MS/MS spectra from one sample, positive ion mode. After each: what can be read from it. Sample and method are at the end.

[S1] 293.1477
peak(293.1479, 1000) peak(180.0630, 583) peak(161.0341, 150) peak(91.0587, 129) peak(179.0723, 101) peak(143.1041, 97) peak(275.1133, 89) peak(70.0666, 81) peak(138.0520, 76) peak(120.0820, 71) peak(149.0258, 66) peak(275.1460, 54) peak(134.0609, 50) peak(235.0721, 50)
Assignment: Tentative composition C13H22N2NaO4+. A better scan would help confirm this. RT 633 s.
Annotated peaks: 293.1479 C13H22N2NaO4+ (precursor); 180.0630 C7H11NNaO3+; 138.0520 C5H9NNaO2+; 134.0609 C8H8NO+; 120.0820 C8H10N+

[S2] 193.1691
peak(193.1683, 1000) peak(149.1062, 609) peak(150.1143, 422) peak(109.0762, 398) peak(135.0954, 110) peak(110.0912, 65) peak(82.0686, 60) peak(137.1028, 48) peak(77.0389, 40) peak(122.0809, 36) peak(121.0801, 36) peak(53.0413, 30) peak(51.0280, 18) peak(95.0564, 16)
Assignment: Low-mass fragments fit 109.0762 C6H9N2+, 77.0389 C6H5+. RT 649 s.

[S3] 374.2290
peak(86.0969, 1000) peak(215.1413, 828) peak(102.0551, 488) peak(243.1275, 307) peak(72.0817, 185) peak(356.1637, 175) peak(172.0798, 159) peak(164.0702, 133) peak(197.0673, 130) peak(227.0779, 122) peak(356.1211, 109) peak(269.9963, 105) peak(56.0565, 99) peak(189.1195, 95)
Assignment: Tentative composition C17H32N3O6+. Another ion of the same compound would help confirm this. RT 647 s.
Annotated peaks: 227.0779 C10H13NO5+•; 197.0673 C9H11NO4+•; 164.0702 C9H10NO2+; 102.0551 C4H8NO2+; 86.0969 C5H12N+; 72.0817 C4H10N+

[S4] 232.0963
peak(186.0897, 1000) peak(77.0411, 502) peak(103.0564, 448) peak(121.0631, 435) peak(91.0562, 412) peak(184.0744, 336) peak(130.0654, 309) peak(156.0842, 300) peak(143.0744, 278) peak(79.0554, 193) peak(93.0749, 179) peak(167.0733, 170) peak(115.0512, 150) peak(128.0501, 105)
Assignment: Low-mass fragments fit 130.0654 C9H8N+, 128.0501 C9H6N+, 79.0554 C6H7+. Often a marker: 130.0654 (indole methylene); isomers are possible. RT 655 s.

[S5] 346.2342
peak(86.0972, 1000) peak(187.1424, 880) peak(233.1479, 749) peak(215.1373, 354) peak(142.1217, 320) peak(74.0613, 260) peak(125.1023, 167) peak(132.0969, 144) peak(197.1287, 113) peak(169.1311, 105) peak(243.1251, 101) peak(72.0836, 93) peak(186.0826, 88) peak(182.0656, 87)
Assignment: Composition C16H32N3O5+; not identified further. A better scan would help confirm this. RT 624 s.

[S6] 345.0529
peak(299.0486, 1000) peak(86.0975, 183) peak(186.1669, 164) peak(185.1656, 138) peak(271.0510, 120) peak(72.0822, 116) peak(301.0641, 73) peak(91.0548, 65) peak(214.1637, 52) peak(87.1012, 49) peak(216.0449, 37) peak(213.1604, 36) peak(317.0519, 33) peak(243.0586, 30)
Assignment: Mass differences fit CH2O2 to 299.0486. Candidate ion formulas, none certain: C16H13N2O5S+, score 0.73. Top candidate: [M+H]+ of C16H12N2O5S. Under C16H13N2O5S+: peaks explained: 301.0641 C15H13N2O3S+, 299.0486 C15H11N2O3S+, 91.0548 C7H7+. RT 652 s.

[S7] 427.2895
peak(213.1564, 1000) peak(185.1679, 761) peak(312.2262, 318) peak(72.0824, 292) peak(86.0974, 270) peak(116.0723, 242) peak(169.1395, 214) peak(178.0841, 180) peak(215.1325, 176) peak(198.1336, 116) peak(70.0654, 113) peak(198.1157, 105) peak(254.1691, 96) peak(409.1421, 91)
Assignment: Tentative composition C21H39N4O5+. A better scan would help confirm this. RT 632 s.

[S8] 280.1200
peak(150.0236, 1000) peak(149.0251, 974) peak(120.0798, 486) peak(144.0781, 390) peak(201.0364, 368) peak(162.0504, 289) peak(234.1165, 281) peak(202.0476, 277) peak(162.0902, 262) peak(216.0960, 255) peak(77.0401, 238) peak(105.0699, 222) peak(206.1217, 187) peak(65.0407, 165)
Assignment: Mass differences fit CH2O2 to 234.1165, C2H2O3 to 206.1217, C8H13NO5 to 77.0401. Low-mass fragments fit 105.0699 C8H9+. RT 627 s.

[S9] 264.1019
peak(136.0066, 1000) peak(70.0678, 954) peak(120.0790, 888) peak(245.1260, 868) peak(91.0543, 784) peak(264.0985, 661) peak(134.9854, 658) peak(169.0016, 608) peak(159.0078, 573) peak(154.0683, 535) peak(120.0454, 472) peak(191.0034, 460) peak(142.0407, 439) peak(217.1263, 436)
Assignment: Low-mass fragments fit 91.0543 C7H7+. Often a marker: 91.0543 (benzyl or tropylium); isomers are possible. RT 655 s.

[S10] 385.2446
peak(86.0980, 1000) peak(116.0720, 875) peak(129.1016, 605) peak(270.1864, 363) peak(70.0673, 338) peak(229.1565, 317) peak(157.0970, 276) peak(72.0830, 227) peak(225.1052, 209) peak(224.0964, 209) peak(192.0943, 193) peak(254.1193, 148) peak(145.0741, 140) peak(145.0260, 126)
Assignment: Tentative composition C18H33N4O5+. The call may need more than this one scan. RT 631 s.

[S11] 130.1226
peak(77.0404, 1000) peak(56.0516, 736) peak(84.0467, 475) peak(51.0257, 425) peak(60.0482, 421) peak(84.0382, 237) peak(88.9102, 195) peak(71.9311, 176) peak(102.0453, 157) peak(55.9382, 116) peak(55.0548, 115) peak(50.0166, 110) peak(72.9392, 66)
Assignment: Tentative composition C7H16NO+. Some main peaks are unassigned, so the spectrum may be mixed. RT 629 s.

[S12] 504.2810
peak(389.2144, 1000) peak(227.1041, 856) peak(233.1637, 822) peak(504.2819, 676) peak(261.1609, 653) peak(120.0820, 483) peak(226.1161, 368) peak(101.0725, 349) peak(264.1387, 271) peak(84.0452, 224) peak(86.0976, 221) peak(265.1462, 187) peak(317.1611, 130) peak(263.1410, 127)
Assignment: Tentative composition C25H38N5O6+. RT 623 s.
Annotated peaks: 504.2819 C25H38N5O6+ (precursor); 317.1611 C16H21N4O3+; 265.1462 C16H17N4+; 264.1387 C18H18NO+; 263.1410 C14H19N2O3+; 261.1609 C15H21N2O2+; 227.1041 C10H15N2O4+; 120.0820 C8H10N+; 86.0976 C5H12N+; 84.0452 C4H6NO+

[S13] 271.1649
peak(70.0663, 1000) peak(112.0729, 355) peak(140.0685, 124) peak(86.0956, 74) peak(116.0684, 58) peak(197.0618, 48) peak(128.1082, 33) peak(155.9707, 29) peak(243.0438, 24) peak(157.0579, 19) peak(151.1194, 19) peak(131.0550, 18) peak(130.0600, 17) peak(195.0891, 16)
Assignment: Tentative composition C13H23N2O4+. Another ion of the same compound would help confirm this. RT 633 s.
Annotated peaks: 86.0956 C5H12N+; 70.0663 C4H8N+

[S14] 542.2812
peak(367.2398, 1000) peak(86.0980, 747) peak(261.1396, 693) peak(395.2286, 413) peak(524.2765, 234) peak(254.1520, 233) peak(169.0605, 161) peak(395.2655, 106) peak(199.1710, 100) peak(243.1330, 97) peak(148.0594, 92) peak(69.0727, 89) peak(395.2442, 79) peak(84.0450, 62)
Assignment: Ion C24H40N5O9+, likely [M+H]+ of C24H39N5O9; structure open. RT 644 s.
Annotated peaks: 367.2398 C23H31N2O2+; 261.1396 C18H17N2+; 199.1710 C12H23O2+; 169.0605 C7H9N2O3+; 84.0450 C4H6NO+

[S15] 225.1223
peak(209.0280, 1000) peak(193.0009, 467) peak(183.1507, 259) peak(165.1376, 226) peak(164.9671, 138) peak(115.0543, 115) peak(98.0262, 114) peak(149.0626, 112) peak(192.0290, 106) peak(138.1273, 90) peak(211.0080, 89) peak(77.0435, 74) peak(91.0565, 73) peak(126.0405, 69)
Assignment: Low-mass fragments fit 138.1273 C9H16N+. RT 624 s.

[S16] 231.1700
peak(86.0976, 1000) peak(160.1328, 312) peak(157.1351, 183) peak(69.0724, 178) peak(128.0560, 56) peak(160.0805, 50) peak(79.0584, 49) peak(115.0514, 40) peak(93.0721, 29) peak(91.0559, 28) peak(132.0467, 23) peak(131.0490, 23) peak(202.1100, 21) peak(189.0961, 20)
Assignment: Ion C11H23N2O3+, likely [M+H]+ of C11H22N2O3; structure open. RT 628 s.
Annotated peaks: 160.1328 C8H18NO2+ (C3H5NO lost); 86.0976 C5H12N+

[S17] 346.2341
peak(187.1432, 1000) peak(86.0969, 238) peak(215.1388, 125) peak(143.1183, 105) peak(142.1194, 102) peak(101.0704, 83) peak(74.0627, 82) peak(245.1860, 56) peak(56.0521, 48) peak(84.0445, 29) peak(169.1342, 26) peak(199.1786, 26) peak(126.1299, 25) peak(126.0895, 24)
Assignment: [M+H]+ of C16H31N3O5; a weak lead is Thr-Ile-Leu, CCC(C)C(NC(=O)C(N)C(C)O)C(=O)NC(CC(C)C)C(=O)O or something close to it. Class: Polypeptides. RT 629 s.
Chance of each structure for C16H31N3O5 [M+H]+: Thr-Ile-Leu, CCC(C)C(NC(=O)C(N)C(C)O)C(=O)NC(CC(C)C)C(=O)O: 0.04; Thr-Ile-Ile, CCC(C)C(NC(=O)C(NC(=O)C(N)C(C)O)C(C)CC)C(=O)O: 0.04; Thr-Leu-Leu, CC(C)CC(NC(=O)C(CC(C)C)NC(=O)C(N)C(C)O)C(=O)O: 0.04; Thr-Leu-Ile, CCC(C)C(NC(=O)C(CC(C)C)NC(=O)C(N)C(C)O)C(=O)O: 0.04; something else: 0.84
Annotated peaks: 245.1860 C12H25N2O3+; 215.1388 C10H19N2O3+; 187.1432 C9H19N2O2+; 143.1183 C7H15N2O+; 101.0704 C4H9N2O+; 86.0969 C5H12N+

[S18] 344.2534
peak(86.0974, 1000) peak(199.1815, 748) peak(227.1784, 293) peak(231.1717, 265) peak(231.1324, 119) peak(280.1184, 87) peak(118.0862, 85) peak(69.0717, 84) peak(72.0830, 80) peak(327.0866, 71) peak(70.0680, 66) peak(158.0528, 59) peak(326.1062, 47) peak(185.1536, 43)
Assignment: Tentative composition C17H34N3O4+. The call may need more than this one scan. RT 634 s.
Chance of each structure for C17H33N3O4 [M+H]+: Ile-Ile-Val, CCC(C)C(N)C(=O)NC(C(=O)NC(C(=O)O)C(C)C)C(C)CC: 0.05; Leu-Ile-Val, CCC(C)C(NC(=O)C(N)CC(C)C)C(=O)NC(C(=O)O)C(C)C: 0.04; Ile-Leu-Val, CCC(C)C(N)C(=O)NC(CC(C)C)C(=O)NC(C(=O)O)C(C)C: 0.04; Leu-Leu-Val, CC(C)CC(N)C(=O)NC(CC(C)C)C(=O)NC(C(=O)O)C(C)C: 0.03; something else: 0.84
Annotated peaks: 231.1717 C11H23N2O3+; 199.1815 C11H23N2O+; 185.1536 C11H21O2+; 118.0862 C5H12NO2+; 86.0974 C5H12N+

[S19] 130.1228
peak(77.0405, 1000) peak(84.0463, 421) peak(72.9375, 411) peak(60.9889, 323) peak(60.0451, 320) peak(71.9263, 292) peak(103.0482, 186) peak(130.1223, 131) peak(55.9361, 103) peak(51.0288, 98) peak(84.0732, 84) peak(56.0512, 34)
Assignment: Ion C7H16NO+, likely [M+H]+ of C7H15NO; structure open. Some main peaks are unassigned, so the spectrum may be mixed. RT 628 s.

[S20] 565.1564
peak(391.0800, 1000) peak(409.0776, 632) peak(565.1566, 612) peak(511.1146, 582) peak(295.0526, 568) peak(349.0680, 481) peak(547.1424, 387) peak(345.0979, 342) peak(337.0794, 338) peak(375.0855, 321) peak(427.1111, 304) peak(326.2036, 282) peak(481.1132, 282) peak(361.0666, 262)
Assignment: Candidate ion formulas, none certain: C30H26N2NaO8+, score 0.69. Top candidate: [M+Na]+ of C30H26N2O8. RT 627 s.

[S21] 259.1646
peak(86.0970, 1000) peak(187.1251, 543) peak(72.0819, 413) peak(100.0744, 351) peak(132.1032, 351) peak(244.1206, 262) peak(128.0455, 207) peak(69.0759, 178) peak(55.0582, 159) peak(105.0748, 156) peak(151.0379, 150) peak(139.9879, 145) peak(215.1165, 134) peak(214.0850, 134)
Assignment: Tentative composition C12H23N2O4+. RT 638 s.

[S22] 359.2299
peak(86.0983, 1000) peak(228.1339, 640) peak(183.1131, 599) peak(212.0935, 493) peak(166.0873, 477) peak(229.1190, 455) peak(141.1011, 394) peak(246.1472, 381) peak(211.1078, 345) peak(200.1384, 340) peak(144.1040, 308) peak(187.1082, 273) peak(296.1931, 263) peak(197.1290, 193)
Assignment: Composition C16H31N4O5+; not identified further. RT 627 s.
Annotated peaks: 229.1190 C10H17N2O4+; 228.1339 C10H18N3O3+; 212.0935 C10H14NO4+; 211.1078 C10H15N2O3+; 200.1384 C9H18N3O2+; 197.1290 C10H17N2O2+; 187.1082 C8H15N2O3+; 183.1131 C9H15N2O2+; 166.0873 C9H12NO2+

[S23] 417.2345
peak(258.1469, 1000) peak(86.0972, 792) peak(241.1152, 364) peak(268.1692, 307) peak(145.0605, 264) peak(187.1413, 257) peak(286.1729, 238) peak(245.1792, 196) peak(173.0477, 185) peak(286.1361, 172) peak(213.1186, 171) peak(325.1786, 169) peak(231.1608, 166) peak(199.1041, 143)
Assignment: Low-mass fragments fit 145.0605 C5H9N2O3+, 86.0972 C5H12N+. Often a marker: 86.0972 (leucine or isoleucine immonium); isomers are possible. RT 635 s.

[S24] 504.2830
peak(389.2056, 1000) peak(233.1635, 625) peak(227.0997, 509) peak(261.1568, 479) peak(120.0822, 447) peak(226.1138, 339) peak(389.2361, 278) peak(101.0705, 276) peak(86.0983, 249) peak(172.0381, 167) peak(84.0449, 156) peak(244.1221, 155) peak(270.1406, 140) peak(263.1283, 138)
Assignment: Tentative composition C25H38N5O6+. RT 625 s.
Annotated peaks: 389.2361 C24H29N4O+; 389.2056 C21H29N2O5+; 270.1406 C7H20N5O6+; 261.1568 C10H21N4O4+; 244.1221 C14H16N2O2+•; 227.0997 C5H15N4O6+; 226.1138 C5H16N5O5+; 101.0705 C4H9N2O+; 84.0449 C4H6NO+

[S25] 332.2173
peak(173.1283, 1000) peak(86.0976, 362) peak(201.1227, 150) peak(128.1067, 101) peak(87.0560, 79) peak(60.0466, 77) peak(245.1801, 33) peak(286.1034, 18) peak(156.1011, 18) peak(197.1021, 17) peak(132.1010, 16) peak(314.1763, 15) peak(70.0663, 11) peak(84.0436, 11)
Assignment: [M+H]+ of C15H29N3O5; a weak lead is Ser-Ile-Leu, CCC(C)C(NC(=O)C(N)CO)C(=O)NC(CC(C)C)C(=O)O or something close to it. Class: Carboxylic acids and derivatives. RT 644 s.
Chance of each structure for C15H29N3O5 [M+H]+: Ser-Ile-Ile, CCC(C)C(NC(=O)C(NC(=O)C(N)CO)C(C)CC)C(=O)O: 0.16; Ser-Ile-Leu, CCC(C)C(NC(=O)C(N)CO)C(=O)NC(CC(C)C)C(=O)O: 0.10; Ser-Leu-Leu, CC(C)CC(NC(=O)C(CC(C)C)NC(=O)C(N)CO)C(=O)O: 0.04; Ser-Leu-Ile, CCC(C)C(NC(=O)C(CC(C)C)NC(=O)C(N)CO)C(=O)O: 0.04; something else: 0.66
Annotated peaks: 201.1227 C9H17N2O3+; 173.1283 C8H17N2O2+; 128.1067 C7H14NO+; 87.0560 C3H7N2O+; 86.0976 C5H12N+

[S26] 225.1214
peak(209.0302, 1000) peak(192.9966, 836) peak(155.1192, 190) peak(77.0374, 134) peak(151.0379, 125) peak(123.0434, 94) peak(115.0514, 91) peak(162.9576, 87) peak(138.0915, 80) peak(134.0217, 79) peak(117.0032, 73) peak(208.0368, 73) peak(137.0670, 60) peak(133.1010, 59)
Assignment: Low-mass fragments fit 155.1192 C8H15N2O+. RT 639 s.

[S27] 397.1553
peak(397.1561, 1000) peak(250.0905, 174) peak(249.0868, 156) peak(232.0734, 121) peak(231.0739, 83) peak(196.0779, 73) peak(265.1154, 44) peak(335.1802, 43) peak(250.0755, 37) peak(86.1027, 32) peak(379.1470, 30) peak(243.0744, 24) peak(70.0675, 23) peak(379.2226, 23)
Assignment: Ion C19H23N3NaO5+, likely [M+Na]+ of C19H23N3O5; structure open. The selected precursor is its M+1 isotope peak. RT 655 s.

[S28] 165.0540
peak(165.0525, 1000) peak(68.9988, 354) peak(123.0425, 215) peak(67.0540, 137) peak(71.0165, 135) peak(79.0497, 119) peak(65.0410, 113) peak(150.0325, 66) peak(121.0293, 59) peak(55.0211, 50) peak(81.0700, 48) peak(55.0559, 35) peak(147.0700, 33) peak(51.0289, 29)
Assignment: Low-mass fragments fit 81.0700 C6H9+, 67.0540 C5H7+. RT 643 s.

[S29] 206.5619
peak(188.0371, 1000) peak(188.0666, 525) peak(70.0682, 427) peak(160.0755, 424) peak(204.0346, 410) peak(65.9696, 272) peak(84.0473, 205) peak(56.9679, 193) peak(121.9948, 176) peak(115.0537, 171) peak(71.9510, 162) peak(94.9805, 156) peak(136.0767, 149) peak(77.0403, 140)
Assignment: Unknown. RT 655 s.

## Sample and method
Source given for the study: vinegar
MS platform: Agilent 5977B,  TripleTOF5600
Material: commercial vinegar
Dataset: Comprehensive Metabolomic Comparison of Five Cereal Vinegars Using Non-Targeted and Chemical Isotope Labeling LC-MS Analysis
